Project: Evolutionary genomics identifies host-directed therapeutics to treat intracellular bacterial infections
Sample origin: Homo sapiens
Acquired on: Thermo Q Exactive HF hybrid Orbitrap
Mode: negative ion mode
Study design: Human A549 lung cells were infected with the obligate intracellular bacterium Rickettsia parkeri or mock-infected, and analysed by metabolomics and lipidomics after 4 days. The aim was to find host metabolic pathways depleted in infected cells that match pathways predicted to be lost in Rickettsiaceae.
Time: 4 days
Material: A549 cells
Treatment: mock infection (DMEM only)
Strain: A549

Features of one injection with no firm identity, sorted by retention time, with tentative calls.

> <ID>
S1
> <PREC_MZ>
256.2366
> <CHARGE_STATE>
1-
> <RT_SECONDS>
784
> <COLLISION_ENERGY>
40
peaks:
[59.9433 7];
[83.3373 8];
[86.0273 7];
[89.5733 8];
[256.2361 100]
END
Best ion formula, uncertain: C16H31O2-. The selected precursor is its M+1 isotope peak.

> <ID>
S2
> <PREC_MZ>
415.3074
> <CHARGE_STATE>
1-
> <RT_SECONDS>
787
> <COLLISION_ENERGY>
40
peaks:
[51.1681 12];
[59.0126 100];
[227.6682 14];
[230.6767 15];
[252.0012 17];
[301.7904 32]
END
Best ion formula, uncertain: C23H43O6-.

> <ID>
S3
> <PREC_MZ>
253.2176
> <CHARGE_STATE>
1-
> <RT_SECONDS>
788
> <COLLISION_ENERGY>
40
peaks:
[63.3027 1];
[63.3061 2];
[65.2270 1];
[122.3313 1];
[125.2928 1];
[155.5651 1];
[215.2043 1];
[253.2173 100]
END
Best ion formula, uncertain: C16H29O2-. This scan alone may not settle the call.
